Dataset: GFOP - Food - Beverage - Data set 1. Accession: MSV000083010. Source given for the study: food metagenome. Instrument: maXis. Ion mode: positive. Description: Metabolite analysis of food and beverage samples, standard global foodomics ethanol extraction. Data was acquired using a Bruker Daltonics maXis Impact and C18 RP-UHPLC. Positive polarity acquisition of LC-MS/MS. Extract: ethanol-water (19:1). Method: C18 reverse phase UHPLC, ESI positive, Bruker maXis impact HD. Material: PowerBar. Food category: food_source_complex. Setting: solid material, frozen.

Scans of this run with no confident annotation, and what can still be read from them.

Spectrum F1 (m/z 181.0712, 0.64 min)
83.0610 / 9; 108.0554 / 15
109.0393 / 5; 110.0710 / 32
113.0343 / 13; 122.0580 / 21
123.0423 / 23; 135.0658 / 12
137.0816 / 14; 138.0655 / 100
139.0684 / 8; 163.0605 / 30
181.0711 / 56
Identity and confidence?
Likely Theobromine, Cn1cnc2c1c(=O)[nH]c(=O)n2C (C7H8N4O2, [M+H]+). Likely class: Imidazopyrimidines.
Assigned peaks: 83.0610 = C4H7N2+ (C3H2N2O2 lost); 108.0554 = C5H6N3+ (C2H3NO2 lost); 109.0393 = C5H5N2O+ (C2H4N2O lost); 110.0710 = C5H8N3+ (C2HNO2 lost); 113.0343 = C4H5N2O2+ (C3H4N2 lost); 135.0658 = C6H7N4+ (CH2O2 lost); 137.0816 = C6H9N4+ (CO2 lost); 138.0655 = C6H8N3O+ (HNCO lost); 163.0605 = C7H7N4O+ (H2O lost); 181.0711 = precursor
Candidates for C7H8N4O2 [M+H]+, with the chance of each: Theobromine, Cn1cnc2c1c(=O)[nH]c(=O)n2C, p=0.89; none of these, p=0.11

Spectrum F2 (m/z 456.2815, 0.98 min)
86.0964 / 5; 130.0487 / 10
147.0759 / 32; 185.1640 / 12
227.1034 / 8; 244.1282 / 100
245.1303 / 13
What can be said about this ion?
Best ion formula, uncertain: C21H38N5O6+.
Assigned peaks: 86.0964 = C5H12N+; 130.0487 = C5H8NO3+; 147.0759 = C5H11N2O3+; 185.1640 = C10H21N2O+; 227.1034 = C10H15N2O4+; 244.1282 = C10H18N3O4+

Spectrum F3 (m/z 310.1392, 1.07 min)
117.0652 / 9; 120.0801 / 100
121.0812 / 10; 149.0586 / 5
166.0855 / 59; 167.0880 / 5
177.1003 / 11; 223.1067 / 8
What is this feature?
Likely Ser-Gly-Phe, NC(CO)C(=O)NCC(=O)NC(Cc1ccccc1)C(=O)O or a close isomer (C14H19N3O5, [M+H]+).
Assigned peaks: 117.0652 = C4H9N2O2+ (C10H11NO3 lost); 120.0801 = C8H10N+ (C6H10N2O5 lost); 149.0586 = C9H9O2+ (C5H11N3O3 lost); 166.0855 = C9H12NO2+ (C5H8N2O3 lost); 177.1003 = C10H13N2O+ (C4H7NO4 lost); 223.1067 = C11H15N2O3+ (C3H5NO2 lost)
Candidates for C14H19N3O5 [M+H]+, with the chance of each: Ser-Gly-Phe, NC(CO)C(=O)NCC(=O)NC(Cc1ccccc1)C(=O)O, p=0.75; none of these, p=0.25

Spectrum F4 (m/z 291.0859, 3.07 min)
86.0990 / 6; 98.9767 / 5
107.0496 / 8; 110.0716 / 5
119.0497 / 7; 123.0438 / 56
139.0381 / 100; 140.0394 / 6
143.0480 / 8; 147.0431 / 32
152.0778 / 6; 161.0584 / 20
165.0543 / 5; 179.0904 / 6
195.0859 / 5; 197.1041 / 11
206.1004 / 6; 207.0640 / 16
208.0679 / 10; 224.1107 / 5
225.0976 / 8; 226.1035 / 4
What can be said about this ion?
Likely epicatechin, Oc1cc(O)c2c(c1)OC(c1ccc(O)c(O)c1)C(O)C2 or a close isomer (C15H14O6, [M+H]+). Likely class: Flavonoids.
Assigned peaks: 107.0496 = C7H7O+ (C8H8O5 lost); 119.0497 = C8H7O+ (C7H8O5 lost); 123.0438 = C7H7O2+ (C8H8O4 lost); 139.0381 = C7H7O3+ (C8H8O3 lost); 143.0480 = C10H7O+ (C5H8O5 lost); 147.0431 = C9H7O2+ (C6H8O4 lost); 161.0584 = C10H9O2+ (C5H6O4 lost); 165.0543 = C9H9O3+ (C6H6O3 lost); 207.0640 = C11H11O4+ (C4H4O2 lost)
Candidates for C15H14O6 [M+H]+, with the chance of each: epicatechin, Oc1cc(O)c2c(c1)OC(c1ccc(O)c(O)c1)C(O)C2, p=0.40; none of these, p=0.60

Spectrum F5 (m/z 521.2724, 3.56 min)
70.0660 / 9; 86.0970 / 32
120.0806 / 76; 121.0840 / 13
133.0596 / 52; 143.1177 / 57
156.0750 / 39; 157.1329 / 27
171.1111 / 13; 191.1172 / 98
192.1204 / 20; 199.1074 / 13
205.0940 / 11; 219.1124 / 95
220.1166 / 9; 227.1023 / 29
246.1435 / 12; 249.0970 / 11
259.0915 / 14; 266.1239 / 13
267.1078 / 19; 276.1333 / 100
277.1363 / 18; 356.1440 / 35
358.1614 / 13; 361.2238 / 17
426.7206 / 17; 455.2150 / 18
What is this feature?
Best ion formula, uncertain: C24H37N6O7+. This ion alone may not settle the call.
Assigned peaks: 70.0660 = C4H8N+; 86.0970 = C5H12N+; 120.0806 = C8H10N+; 133.0596 = C4H9N2O3+; 143.1177 = C7H15N2O+; 157.1329 = C8H17N2O+; 191.1172 = C11H15N2O+; 199.1074 = C9H15N2O3+; 219.1124 = C12H15N2O2+; 246.1435 = C10H20N3O4+; 267.1078 = C11H15N4O4+; 276.1333 = C14H18N3O3+; 356.1440 = C15H22N3O7+ (C9H15N3 lost)

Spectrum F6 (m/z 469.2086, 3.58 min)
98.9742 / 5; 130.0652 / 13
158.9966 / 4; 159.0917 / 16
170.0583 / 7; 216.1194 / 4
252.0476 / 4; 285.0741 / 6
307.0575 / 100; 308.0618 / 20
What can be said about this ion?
Best ion formula, uncertain: C21H34NaO10+. This ion alone may not settle the call. Much of the strong signal is not assigned to this ion.

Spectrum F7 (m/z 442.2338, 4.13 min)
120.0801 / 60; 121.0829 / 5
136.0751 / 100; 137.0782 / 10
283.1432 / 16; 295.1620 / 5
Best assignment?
Ion C24H32N3O5+, likely [M+H]+ of C24H31N3O5; structure open. Likely class: Carboxylic acids and derivatives.
Assigned peaks: 120.0801 = C8H10N+; 136.0751 = C8H10NO+; 283.1432 = C17H19N2O2+ (C7H13NO3 lost); 295.1620 = C15H23N2O4+ (C9H9NO lost)
Candidates for C24H31N3O5 [M+H]+, with the chance of each: Tyr-Phe-Leu, CC(C)CC(NC(=O)C(Cc1ccccc1)NC(=O)C(N)Cc1ccc(O)cc1)C(=O)O, p=0.09; Phe-Tyr-Leu, CC(C)CC(NC(=O)C(Cc1ccc(O)cc1)NC(=O)C(N)Cc1ccccc1)C(=O)O, p=0.08; Phe-Tyr-Ile, CCC(C)C(NC(=O)C(Cc1ccc(O)cc1)NC(=O)C(N)Cc1ccccc1)C(=O)O, p=0.06; Tyr-Phe-Ile, CCC(C)C(NC(=O)C(Cc1ccccc1)NC(=O)C(N)Cc1ccc(O)cc1)C(=O)O, p=0.04; none of these, p=0.73

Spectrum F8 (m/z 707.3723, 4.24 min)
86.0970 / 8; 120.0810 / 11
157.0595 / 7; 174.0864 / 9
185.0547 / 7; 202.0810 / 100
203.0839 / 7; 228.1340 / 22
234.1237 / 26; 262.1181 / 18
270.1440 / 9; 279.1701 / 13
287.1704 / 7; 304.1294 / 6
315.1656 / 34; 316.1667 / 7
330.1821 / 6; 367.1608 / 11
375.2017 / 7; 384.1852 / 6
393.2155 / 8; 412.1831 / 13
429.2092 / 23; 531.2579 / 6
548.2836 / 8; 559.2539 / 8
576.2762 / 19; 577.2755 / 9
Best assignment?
Best ion formula, uncertain: C32H51N8O10+.
Assigned peaks: 86.0970 = C5H12N+; 120.0810 = C8H10N+; 174.0864 = C6H12N3O3+; 228.1340 = C10H18N3O3+; 234.1237 = C12H16N3O2+; 262.1181 = C13H16N3O3+
Candidates for C32H50N8O10 [M+H]+, with the chance of each: CCC(C)C(NC(=O)C(CO)NC(=O)C(CC(N)=O)NC(=O)C(CC(N)=O)NC(=O)C(N)Cc1ccccc1)C(=O)NC(CC(C)C)C(=O)O, p=0.34; none of these, p=0.66

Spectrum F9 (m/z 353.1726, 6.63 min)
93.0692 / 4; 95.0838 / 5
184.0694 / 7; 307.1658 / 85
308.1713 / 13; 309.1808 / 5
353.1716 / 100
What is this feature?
Ion C20H26NaO4+, likely [M+Na]+ of C20H26O4; structure open.
Assigned peaks: 307.1658 = C19H24NaO2+ (CH2O2 lost); 309.1808 = C19H26NaO2+ (CO2 lost); 353.1716 = precursor

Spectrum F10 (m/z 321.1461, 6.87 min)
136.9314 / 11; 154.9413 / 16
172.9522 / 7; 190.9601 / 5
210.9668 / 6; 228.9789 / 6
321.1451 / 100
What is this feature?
Best ion formula, uncertain: C21H21O3+. May be an in-source fragment.

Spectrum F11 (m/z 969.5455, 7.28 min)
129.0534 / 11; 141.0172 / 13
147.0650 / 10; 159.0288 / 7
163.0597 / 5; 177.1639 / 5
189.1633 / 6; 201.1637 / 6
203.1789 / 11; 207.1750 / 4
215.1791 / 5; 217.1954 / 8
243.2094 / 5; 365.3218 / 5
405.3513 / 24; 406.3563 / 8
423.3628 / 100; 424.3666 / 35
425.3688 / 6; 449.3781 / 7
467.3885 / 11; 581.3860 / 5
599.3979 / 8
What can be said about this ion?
Ion C50H81O18+, likely [M+H]+ of C50H80O18; structure open.
Assigned peaks: 129.0534 = C6H9O3+; 141.0172 = C6H5O4+; 147.0650 = C6H11O4+; 159.0288 = C6H7O5+; 163.0597 = C6H11O5+; 177.1639 = C13H21+; 189.1633 = C14H21+; 201.1637 = C15H21+; 203.1789 = C15H23+; 207.1750 = C14H23O+; 215.1791 = C16H23+; 217.1954 = C16H25+; 243.2094 = C18H27+; 365.3218 = C27H41+; 405.3513 = C30H45+; 423.3628 = C30H47O+; 467.3885 = C32H51O2+

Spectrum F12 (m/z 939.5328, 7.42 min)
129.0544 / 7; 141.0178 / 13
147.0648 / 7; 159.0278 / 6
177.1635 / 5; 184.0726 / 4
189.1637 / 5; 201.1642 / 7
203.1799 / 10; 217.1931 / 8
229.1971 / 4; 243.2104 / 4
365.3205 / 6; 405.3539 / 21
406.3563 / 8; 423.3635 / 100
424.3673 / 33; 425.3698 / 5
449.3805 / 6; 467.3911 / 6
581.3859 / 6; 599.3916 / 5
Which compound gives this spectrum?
Best ion formula, uncertain: C49H79O17+.
Assigned peaks: 129.0544 = C6H9O3+; 141.0178 = C6H5O4+; 147.0648 = C6H11O4+; 159.0278 = C6H7O5+; 177.1635 = C13H21+; 189.1637 = C14H21+; 201.1642 = C15H21+; 203.1799 = C15H23+; 217.1931 = C16H25+; 229.1971 = C17H25+; 243.2104 = C18H27+; 365.3205 = C27H41+; 423.3635 = C30H47O+; 467.3911 = C32H51O2+

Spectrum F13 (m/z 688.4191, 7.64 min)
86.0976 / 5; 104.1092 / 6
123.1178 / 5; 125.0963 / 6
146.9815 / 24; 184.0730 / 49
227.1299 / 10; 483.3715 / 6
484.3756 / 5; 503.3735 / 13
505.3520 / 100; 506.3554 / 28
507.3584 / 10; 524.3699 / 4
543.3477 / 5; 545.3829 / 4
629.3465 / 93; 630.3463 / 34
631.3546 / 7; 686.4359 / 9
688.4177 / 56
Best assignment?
Tentatively the lipid PC 25:1;O2 (C33H64NO10P, [M+Na]+).
Assigned peaks: 86.0976 = C5H12N+; 123.1178 = C9H15+; 125.0963 = C8H13O+; 146.9815 = C2H5NaO4P+; 629.3465 = C30H55NaO10P+ (C3H9N lost); 631.3546 = C30H57NaO10P+ (C3H7N lost); 688.4177 = precursor

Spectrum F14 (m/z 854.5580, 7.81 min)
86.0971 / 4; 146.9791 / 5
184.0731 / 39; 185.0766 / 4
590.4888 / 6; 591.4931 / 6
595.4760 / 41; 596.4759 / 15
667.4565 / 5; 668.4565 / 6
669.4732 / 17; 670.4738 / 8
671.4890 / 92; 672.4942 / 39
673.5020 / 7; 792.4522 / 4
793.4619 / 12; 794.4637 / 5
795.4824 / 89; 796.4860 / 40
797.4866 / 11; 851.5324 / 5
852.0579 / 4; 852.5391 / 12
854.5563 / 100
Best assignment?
Best ion formula, uncertain: C44H82NNaO11P+. This ion alone may not settle the call.
Assigned peaks: 86.0971 = C5H12N+; 795.4824 = C41H73NaO11P+ (C3H9N lost); 854.5563 = precursor

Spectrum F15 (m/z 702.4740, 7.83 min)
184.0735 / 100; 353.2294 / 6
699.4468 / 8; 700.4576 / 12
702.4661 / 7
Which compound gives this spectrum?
Tentatively the lipid PS O-31:3 (C37H68NO9P, [M+H]+).

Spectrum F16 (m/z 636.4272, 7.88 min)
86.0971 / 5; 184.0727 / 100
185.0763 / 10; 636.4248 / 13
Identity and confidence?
Ion C32H63NO9P+, likely [M+H]+ of C32H62NO9P; structure open. Likely class: Glycerophospholipids.
Assigned peaks: 86.0971 = C5H12N+; 184.0727 = C5H15NO4P+; 636.4248 = precursor

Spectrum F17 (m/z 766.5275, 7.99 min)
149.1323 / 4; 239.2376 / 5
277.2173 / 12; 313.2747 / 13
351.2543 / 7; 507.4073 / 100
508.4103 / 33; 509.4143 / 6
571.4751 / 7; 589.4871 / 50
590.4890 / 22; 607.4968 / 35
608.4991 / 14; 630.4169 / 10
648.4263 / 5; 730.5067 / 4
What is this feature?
Tentatively the lipid PE 34:1;O3 (C39H76NO11P, [M+H]+).
Assigned peaks: 149.1323 = C11H17+; 239.2376 = C16H31O+; 277.2173 = C18H29O2+; 313.2747 = C19H37O3+; 351.2543 = C21H35O4+; 507.4073 = C31H55O5+; 571.4751 = C37H63O4+ (C2H14NO7P lost); 589.4871 = C37H65O5+ (C2H12NO6P lost); 607.4968 = C37H67O6+ (C2H10NO5P lost)

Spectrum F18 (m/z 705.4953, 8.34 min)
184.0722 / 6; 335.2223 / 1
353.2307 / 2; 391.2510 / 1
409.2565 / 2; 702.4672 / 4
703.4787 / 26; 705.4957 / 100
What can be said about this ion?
Ion C39H70NaO9+, likely [M+Na]+ of C39H70O9; structure open.

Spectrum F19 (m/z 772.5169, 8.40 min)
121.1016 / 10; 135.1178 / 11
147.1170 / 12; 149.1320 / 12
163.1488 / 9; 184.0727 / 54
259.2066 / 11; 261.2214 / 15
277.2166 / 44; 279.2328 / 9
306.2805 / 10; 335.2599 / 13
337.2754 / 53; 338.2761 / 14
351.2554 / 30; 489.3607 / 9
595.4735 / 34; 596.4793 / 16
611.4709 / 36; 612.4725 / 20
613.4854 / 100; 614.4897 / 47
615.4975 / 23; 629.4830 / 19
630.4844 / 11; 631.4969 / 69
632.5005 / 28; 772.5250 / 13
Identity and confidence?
Best ion formula, uncertain: C41H75NO10P+. Likely class: Glycerophospholipids. This scan alone may not settle the call.
Assigned peaks: 121.1016 = C9H13+; 135.1178 = C10H15+; 147.1170 = C11H15+; 149.1320 = C11H17+; 163.1488 = C12H19+; 184.0727 = C5H15NO4P+; 259.2066 = C18H27O+; 261.2214 = C18H29O+; 277.2166 = C18H29O2+; 279.2328 = C18H31O2+; 306.2805 = C20H36NO+; 489.3607 = C30H49O5+; 615.4975 = C39H67O5+ (C2H8NO5P lost); 630.4844 = C35H69NO6P+ (C6H6O4 lost); 631.4969 = C39H67O6+ (C2H8NO4P lost)
